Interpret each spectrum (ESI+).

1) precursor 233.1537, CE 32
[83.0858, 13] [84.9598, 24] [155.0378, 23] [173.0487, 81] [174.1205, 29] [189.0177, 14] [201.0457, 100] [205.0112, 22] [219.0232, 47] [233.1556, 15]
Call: Ion formula C15H21O2+; adduct and structure open. A better scan would help confirm this. Some main peaks are unassigned, so the spectrum may be mixed. The spectrum may be mixed. It comes off at 9.6 min.

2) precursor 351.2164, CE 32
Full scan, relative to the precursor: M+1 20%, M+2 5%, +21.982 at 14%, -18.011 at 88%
[81.0698, 29](C6H9+) [95.0853, 22](C7H11+) [119.0851, 19](C9H11+) [131.0854, 20](C10H11+) [171.1172, 19](C13H15+) [271.1670, 19] [279.1729, 26] [297.1856, 74](C20H25O2+ (loss of 3 H2O)) [315.1938, 100] [333.2048, 62]
Call: Likely formula C20H30O5 ([M+H]+, ion C20H31O5+). It comes off at 9.6 min.

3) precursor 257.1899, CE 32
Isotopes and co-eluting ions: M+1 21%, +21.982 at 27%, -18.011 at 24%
[131.0858, 34](C10H11+) [143.0860, 28](C11H11+) [145.1016, 31](C11H13+) [157.1013, 29](C12H13+) [159.0815, 20](C11H11O+ (loss of C7H14)) [159.1176, 38](C12H15+ (loss of C6H10O)) [183.1165, 20](C14H15+ (loss of C4H10O)) [199.1481, 21](C15H19+ (loss of C3H6O)) [239.1869, 28] [257.1907, 100](C18H25O+ (precursor))
Call: Tentative composition C18H25O+. It comes off at 9.6 min.

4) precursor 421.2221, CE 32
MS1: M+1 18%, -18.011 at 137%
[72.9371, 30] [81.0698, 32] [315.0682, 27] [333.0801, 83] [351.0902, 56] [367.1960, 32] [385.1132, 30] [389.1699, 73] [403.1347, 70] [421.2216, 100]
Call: Ion formula C23H33O7+; adduct and structure open. A better scan would help confirm this. Some main peaks are unassigned, so the spectrum may be mixed. It comes off at 9.6 min.

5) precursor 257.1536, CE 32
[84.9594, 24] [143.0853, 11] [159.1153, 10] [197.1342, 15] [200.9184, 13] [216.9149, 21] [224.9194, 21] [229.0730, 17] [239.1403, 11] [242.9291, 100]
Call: Small ions: 143.0853 C11H11+. No confident formula. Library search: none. The spectrum may be mixed. It comes off at 9.6 min.

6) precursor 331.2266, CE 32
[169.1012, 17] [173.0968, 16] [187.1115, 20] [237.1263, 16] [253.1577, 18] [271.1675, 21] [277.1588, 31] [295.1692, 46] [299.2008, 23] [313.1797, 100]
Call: Ion formula C21H31O3+; adduct and structure open. Another ion of the same compound would help confirm this. The spectrum may be mixed. It comes off at 9.6 min.

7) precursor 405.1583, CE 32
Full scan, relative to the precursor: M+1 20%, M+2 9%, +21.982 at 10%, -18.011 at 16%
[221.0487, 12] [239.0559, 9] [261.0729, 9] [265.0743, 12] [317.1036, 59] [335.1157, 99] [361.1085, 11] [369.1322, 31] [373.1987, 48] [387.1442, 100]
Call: Likely iron adduct ion: FeC14H36NO6Cl+. A better scan would help confirm this. It comes off at 9.7 min.

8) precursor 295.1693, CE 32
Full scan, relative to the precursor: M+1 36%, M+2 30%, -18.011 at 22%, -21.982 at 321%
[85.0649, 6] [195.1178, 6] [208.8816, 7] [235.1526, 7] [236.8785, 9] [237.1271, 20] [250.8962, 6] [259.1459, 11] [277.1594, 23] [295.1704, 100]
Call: Tentative composition C20H23O2+. It comes off at 9.6 min.

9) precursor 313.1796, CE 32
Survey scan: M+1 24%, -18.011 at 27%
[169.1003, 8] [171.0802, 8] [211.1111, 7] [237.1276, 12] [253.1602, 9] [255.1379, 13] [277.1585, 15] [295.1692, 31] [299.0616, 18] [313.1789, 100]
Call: Losses from the precursor: H2O to 295.1692, 2 H2O to 277.1585. No confident formula. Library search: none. It comes off at 9.7 min.

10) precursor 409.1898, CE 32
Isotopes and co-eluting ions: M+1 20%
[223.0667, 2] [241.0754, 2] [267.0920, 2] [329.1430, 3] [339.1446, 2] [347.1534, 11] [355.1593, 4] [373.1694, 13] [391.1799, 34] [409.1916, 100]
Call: Likely metal adduct ion. It comes off at 9.7 min.

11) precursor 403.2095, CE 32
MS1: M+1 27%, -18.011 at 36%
[277.0488, 8] [301.1411, 27](C16H22NaO4+) [315.0697, 8] [333.0787, 14] [351.0891, 6] [371.1830, 100](C20H28NaO5+ (loss of CH4O)) [385.1062, 9]
Call: Likely formula C21H32O6 ([M+Na]+, ion C21H32NaO6+). It comes off at 9.6 min.

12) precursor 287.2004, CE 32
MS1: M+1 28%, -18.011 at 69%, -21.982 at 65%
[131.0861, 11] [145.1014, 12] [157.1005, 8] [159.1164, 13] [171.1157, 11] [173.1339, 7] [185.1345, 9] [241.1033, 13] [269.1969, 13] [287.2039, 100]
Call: Small ions: 145.1014 C11H13+, 131.0861 C10H11+. No confident formula. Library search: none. It comes off at 9.6 min.

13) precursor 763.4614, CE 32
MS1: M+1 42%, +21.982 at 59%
[86.0962, 5] [375.2023, 9](C18H31O8+) [393.2277, 100](C22H33O6+)
Call: Ion formula C40H68NaO12+; adduct and structure open. A better scan would help confirm this. It comes off at 9.6 min.

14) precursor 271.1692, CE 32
[129.0699, 41](C10H9+) [131.0852, 58](C10H11+) [143.0858, 54](C11H11+) [145.1015, 63](C11H13+) [155.0851, 44](C12H11+) [159.1169, 56](C12H15+) [169.1006, 61](C13H13+) [183.1160, 52](C14H15+ (loss of C4H8O2)) [235.1486, 71](C18H19+ (loss of 2 H2O)) [253.1528, 100]
Call: Ion formula C18H23O2+; adduct and structure open. The spectrum may be mixed. It comes off at 9.6 min.

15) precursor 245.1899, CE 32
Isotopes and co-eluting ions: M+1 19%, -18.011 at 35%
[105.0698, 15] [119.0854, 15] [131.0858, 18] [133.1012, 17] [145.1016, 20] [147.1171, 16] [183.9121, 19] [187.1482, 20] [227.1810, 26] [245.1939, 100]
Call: Small ions: 147.1171 C11H15+, 145.1016 C11H13+, 133.1012 C10H13+, 131.0858 C10H11+, 119.0854 C9H11+, 105.0698 C8H9+. No confident formula. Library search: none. It comes off at 9.6 min.

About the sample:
Instrument: Thermo Q Exactive HF-X Orbitrap
Run type: pooled QC
Sample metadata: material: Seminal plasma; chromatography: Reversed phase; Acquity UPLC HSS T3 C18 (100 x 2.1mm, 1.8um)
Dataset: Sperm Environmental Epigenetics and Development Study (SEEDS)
